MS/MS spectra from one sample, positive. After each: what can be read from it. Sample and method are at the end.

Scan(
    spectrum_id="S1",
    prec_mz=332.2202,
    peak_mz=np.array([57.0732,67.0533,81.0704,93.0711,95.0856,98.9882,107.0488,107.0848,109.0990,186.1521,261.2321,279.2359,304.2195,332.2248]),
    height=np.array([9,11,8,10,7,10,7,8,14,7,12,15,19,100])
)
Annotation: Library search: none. No confident formula. By mass alone: 93.0711 C7H9+, 81.0704 C6H9+. It comes off at 5.6 min.

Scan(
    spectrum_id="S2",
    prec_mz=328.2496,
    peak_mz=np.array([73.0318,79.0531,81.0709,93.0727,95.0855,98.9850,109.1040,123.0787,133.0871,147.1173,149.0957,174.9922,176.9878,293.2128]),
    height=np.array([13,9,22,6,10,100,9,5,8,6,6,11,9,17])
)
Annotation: Ion C18H34NO4+, likely [M+NH4]+ of C18H30O4; structure open. Some main peaks are unassigned, so the spectrum may be mixed. It comes off at 5.6 min.

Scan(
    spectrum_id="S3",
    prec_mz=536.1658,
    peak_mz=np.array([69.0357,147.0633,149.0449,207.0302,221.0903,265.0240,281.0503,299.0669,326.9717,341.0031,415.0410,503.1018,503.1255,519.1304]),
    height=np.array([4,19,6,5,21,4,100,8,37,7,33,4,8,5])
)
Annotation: Reads as siloxane background ion. It comes off at 5.6 min.

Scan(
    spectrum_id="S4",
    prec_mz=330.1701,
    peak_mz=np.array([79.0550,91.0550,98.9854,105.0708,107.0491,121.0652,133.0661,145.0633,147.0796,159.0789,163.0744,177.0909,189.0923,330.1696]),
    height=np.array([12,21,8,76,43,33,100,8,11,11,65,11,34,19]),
    label=["C6H7+","C7H7+","","C8H9+","C7H7O+","C8H9O+","C9H9O+","","C10H11O+","","C10H11O2+","C11H13O2+","C12H13O2+","C19H24NO4+ (precursor)"]
)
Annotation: [M+NH4]+ of C19H20O4; a weak lead is c1cc(OCC2CO2)ccc1Cc1ccc(OCC2CO2)cc1 or something close to it. It comes off at 5.6 min.
Structure candidates for C19H20O4 [M+NH4]+, most likely first: c1cc(OCC2CO2)ccc1Cc1ccc(OCC2CO2)cc1 30%; c1ccc(OCC2CO2)c(Cc2ccccc2OCC2CO2)c1 12%; c1ccc(OCC2CO2)c(Cc2ccc(OCC3CO3)cc2)c1 7%; other 51%

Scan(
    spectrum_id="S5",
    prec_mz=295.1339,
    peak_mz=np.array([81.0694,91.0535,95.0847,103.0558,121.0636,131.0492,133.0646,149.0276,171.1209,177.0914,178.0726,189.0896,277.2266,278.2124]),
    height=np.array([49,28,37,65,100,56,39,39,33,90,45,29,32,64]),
    label=["C6H9+","C7H7+","C7H11+","C8H7+","","C9H7O+","C9H9O+","","","C11H13O2+","","","",""]
)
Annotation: Ion formula probably C19H19O3+. It comes off at 5.6 min.

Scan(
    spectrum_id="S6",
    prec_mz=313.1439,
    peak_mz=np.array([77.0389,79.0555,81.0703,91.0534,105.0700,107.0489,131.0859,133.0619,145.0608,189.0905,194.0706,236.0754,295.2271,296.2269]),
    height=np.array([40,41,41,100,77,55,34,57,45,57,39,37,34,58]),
    label=["C6H5+","C6H7+","C6H9+","C7H7+","C8H9+","C7H7O+","C10H11+","","","C12H13O2+","","","",""]
)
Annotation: Ion C19H21O4+, likely [M+H]+ of C19H20O4; structure open. It comes off at 5.6 min.
Structure candidates for C19H20O4 [M+H]+, most likely first: c1ccc(OCC2CO2)c(Cc2ccccc2OCC2CO2)c1 15%; 1-[2-[2-(2-acetyl-4-methylphenoxy)ethoxy]phenyl]ethanone, CC(=O)c1ccccc1OCCOc1ccc(C)cc1C(C)=O 3%; other 82%

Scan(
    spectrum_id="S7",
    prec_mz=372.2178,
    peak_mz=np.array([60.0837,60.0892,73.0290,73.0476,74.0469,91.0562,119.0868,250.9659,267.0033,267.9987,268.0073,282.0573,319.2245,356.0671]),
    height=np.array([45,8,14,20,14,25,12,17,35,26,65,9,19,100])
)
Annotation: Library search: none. No confident formula. By mass alone: 119.0868 C9H11+, 73.0290 C3H5O2+. It comes off at 5.6 min.

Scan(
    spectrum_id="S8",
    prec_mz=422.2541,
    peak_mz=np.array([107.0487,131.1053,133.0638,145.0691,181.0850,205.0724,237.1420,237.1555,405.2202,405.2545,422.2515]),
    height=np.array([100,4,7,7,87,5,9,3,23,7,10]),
    label=["C7H7O+","","C9H9O+","","C10H13O3+","C8H13O6+","","","","","C23H36NO6+ (precursor)"]
)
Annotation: Ion C23H36NO6+, likely [M+NH4]+ of C23H32O6; structure open. It comes off at 5.6 min.

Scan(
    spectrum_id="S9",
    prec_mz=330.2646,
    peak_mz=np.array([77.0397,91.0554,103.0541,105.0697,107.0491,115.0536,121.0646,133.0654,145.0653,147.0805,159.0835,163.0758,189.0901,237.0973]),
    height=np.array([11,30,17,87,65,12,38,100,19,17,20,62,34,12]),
    label=["C6H5+","C7H7+","C8H7+","C8H9+","C7H7O+","C9H7+","C8H9O+","C9H9O+","C10H9O+","C10H11O+","","C10H11O2+","",""]
)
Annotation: Ion formula probably C18H36NO4+. It comes off at 5.7 min.

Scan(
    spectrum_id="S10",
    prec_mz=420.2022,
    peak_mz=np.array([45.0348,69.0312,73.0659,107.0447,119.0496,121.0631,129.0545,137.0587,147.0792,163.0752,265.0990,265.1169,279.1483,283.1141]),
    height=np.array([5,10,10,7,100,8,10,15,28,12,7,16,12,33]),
    label=["C2H5O+","","C4H9O+","","C8H7O+","","C6H9O3+","C8H9O2+","","C10H11O2+","","","",""]
)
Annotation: Ion formula probably C22H30NO7+. It comes off at 5.7 min.

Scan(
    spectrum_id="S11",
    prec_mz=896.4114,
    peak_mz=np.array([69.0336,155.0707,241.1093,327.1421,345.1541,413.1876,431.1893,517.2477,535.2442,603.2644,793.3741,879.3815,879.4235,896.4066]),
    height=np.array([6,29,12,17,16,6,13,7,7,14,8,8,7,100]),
    label=["C4H5O+","C8H11O3+","C12H17O5+","C16H23O7+","C16H25O8+","C31H25O+","","C21H41O14+","","C28H43O14+","C33H61O21+","C40H63O21+ (loss of NH3)","","C40H66NO21+ (precursor)"]
)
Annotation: Ion formula probably C40H66NO21+. This scan alone may not settle the call. It comes off at 5.7 min.

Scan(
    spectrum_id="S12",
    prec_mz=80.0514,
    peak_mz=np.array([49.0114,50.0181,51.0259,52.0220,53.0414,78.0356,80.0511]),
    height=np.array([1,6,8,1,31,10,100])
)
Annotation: Composition C5H6N+; not identified further. It comes off at 5.7 min.

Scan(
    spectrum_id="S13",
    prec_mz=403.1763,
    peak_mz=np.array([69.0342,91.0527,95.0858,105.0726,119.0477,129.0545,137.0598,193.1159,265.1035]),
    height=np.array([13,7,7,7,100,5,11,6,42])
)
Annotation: Ion formula probably C22H27O7+. This scan alone may not settle the call. It comes off at 5.7 min.

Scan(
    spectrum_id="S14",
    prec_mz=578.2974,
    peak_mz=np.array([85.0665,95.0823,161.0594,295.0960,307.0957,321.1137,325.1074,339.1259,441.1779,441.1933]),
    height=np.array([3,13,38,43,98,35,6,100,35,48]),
    label=["","","C10H9O2+","C18H15O4+","C19H15O4+","","","","C21H29O10+",""]
)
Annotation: Ion formula probably C30H44NO10+. It comes off at 5.7 min.

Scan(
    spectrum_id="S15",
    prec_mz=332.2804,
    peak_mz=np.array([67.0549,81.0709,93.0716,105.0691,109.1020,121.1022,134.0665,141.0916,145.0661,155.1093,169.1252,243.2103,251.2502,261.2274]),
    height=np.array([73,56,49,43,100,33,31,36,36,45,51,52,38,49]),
    label=["C5H7+","C6H9+","C7H9+","C8H9+","C8H13+","C9H13+","","C8H13O2+","","","","C18H27+ (loss of H11NO4)","",""]
)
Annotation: Composition C18H38NO4+; not identified further. This scan alone may not settle the call. It comes off at 5.7 min.

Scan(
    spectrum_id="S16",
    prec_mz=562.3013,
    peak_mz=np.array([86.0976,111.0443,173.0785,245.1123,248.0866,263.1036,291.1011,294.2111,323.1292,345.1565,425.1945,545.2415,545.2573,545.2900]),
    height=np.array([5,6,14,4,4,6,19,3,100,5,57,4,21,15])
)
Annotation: Ion formula probably C30H44NO9+. Some main peaks are unassigned, so the spectrum may be mixed. It comes off at 5.7 min.

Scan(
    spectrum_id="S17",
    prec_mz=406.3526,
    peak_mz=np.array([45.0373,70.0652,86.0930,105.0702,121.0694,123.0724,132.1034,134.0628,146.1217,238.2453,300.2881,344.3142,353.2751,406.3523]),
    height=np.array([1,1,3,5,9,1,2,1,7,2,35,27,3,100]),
    label=["","","","C8H9+","","","C6H14NO2+","","","","C18H38NO2+","C20H42NO3+ (loss of C2H6O2)","","C22H48NO5+ (precursor)"]
)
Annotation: [M+H]+ of C22H47NO5; a weak lead is CCCCCCCCCCCCN(CCOCCO)CCOCCOCCO or something close to it. It comes off at 5.7 min.
Structure candidates for C22H47NO5 [M+H]+, most likely first: CCCCCCCCCCCCN(CCOCCO)CCOCCOCCO 63%; other 37%

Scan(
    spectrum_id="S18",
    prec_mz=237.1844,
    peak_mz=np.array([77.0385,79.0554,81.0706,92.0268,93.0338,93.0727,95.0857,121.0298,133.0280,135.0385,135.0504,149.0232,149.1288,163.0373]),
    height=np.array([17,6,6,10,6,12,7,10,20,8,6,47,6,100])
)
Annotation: Ion formula probably C15H25O2+. Some main peaks are unassigned, so the spectrum may be mixed. It comes off at 5.7 min.

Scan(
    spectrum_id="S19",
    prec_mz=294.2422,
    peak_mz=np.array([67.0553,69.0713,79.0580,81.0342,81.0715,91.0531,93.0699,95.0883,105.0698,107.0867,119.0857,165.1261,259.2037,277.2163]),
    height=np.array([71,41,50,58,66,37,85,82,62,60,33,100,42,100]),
    label=["C5H7+","C5H9+","","C5H5O+","C6H9+","C7H7+","C7H9+","","C8H9+","C8H11+","C9H11+","","","C18H29O2+ (loss of NH3)"]
)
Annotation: Ion formula probably C18H32NO2+. It comes off at 5.7 min.

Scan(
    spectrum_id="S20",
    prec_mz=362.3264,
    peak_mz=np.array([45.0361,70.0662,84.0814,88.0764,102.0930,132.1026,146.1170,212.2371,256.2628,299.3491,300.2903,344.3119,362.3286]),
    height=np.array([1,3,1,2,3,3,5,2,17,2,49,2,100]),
    label=["","C4H8N+","","C4H10NO+","C5H12NO+","C6H14NO2+","C7H16NO2+","","C16H34NO+","","C18H38NO2+ (loss of C2H6O2)","","C20H44NO4+ (precursor)"]
)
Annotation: [M+H]+ of C20H43NO4; a weak lead is CCCCCCCCCCCCN(CCOCCO)CCOCCO or something close to it. It comes off at 5.7 min.
Structure candidates for C20H43NO4 [M+H]+, most likely first: CCCCCCCCCCCCN(CCOCCO)CCOCCO 55%; other 45%

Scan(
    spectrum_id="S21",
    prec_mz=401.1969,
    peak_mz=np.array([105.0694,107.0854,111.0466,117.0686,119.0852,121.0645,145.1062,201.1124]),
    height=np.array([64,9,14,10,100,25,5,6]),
    label=["C8H9+","C8H11+","","","C9H11+","C8H9O+","","C10H17O4+"]
)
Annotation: [M+H]+ of C23H28O6; a weak lead is CCc1ccc(C2OC3COC(c4ccc(C)cc4)OC3C(C(O)CO)O2)cc1 or something close to it. It comes off at 5.7 min.
Structure candidates for C23H28O6 [M+H]+, most likely first: CCc1ccc(C2OC3COC(c4ccc(C)cc4)OC3C(C(O)CO)O2)cc1 18%; CCc1ccc(C2OCC3OC(c4ccc(C)cc4)OC(C(O)CO)C3O2)cc1 13%; Cc1ccc(C2OCC3OC(c4ccc(C)c(C)c4)OC(C(O)CO)C3O2)cc1 10%; Cc1ccc(C2OC3COC(c4ccc(C)c(C)c4)OC3C(C(O)CO)O2)cc1 6%; other 53%

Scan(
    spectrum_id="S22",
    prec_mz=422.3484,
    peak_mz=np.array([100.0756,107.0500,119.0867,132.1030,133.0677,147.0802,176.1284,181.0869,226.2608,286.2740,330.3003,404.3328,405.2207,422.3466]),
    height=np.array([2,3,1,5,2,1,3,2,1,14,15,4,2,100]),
    label=["C5H10NO+","C7H7O+","C9H11+","C6H14NO2+","","C10H11O+","C8H18NO3+","C10H13O3+","","C17H36NO2+","C19H40NO3+ (loss of C3H8O3)","","","C22H48NO6+ (precursor)"]
)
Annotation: Ion C22H48NO6+, likely [M]+ of C22H48NO6; structure open. It comes off at 5.8 min.
Structure candidates for C22H48NO6 [M]+, most likely first: CCCCCCCCCCCC[N+](CCOCCO)(CC(O)CO)CC(O)CO (in silico) 9%; CCCCCCCCCCCC[N+](CCOCO)(CCOCO)CCOCCO (in silico) 3%; other 88%

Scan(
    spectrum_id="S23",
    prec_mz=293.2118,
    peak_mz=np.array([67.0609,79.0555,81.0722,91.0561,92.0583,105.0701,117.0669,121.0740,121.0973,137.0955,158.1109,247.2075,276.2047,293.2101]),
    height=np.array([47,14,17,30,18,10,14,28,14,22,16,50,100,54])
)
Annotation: Composition C18H29O3+; not identified further. Another ion of the same compound would help confirm this. Some main peaks are unassigned, so the spectrum may be mixed. It comes off at 5.9 min.

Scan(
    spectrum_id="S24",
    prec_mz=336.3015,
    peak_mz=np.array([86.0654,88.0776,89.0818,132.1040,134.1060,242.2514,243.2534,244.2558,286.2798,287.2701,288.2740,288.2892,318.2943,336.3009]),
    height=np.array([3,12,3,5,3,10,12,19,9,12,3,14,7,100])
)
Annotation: Ion formula probably C18H40NO4+. The selected precursor is its M+2 isotope peak. It comes off at 5.9 min.

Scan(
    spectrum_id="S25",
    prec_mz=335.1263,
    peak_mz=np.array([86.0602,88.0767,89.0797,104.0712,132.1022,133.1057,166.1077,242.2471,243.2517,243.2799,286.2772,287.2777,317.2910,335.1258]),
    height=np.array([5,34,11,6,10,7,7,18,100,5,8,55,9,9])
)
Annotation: Composition C19H20NaO4+; not identified further. Another ion of the same compound would help confirm this. It comes off at 5.9 min.

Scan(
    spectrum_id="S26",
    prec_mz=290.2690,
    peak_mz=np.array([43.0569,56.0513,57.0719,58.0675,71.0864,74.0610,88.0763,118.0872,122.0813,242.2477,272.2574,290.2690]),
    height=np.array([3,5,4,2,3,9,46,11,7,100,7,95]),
    label=["","","","","","C3H8NO+","C4H10NO+","C5H12NO2+","C4H12NO3+","C15H32NO+ (loss of CH4O2)","C16H34NO2+ (loss of H2O)","C16H36NO3+ (precursor)"]
)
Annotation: [M+H]+ of C16H35NO3; a weak lead is N,N-bis(2-hydroxyethyl)dodecan-1-amine oxide, CCCCCCCCCCCC[N+]([O-])(CCO)CCO or something close to it. Likely class: Organonitrogen compounds. It comes off at 5.9 min.
Structure candidates for C16H35NO3 [M+H]+, most likely first: N,N-bis(2-hydroxyethyl)dodecan-1-amine oxide, CCCCCCCCCCCC[N+]([O-])(CCO)CCO 51%; other 49%

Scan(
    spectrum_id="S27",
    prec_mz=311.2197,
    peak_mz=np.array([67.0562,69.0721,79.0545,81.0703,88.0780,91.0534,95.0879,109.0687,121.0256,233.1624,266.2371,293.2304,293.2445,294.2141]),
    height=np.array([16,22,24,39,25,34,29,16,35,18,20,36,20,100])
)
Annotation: Ion formula probably C18H31O4+. This scan alone may not settle the call. Some main peaks are unassigned, so the spectrum may be mixed. It comes off at 5.9 min.

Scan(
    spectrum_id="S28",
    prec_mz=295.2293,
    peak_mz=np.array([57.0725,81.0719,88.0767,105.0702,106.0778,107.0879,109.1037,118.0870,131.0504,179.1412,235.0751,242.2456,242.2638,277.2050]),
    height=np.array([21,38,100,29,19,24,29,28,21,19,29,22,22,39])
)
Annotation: Composition C18H31O3+; not identified further. This scan alone may not settle the call. Some main peaks are unassigned, so the spectrum may be mixed. It comes off at 5.9 min.

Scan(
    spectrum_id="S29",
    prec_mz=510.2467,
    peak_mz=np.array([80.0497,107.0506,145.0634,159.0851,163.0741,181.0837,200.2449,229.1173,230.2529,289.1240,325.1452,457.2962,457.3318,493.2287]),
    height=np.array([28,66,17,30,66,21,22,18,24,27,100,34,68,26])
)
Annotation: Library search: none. No confident formula. By mass alone: 80.0497 C5H6N+. It comes off at 5.9 min.

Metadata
Source given for the study: unidentified soil organisms
Acquired on: TripleTOF 5600
Material: soil
Method: positive mode, TripleTOF 5600
Project: Nitrogen deposition soil samples
MassIVE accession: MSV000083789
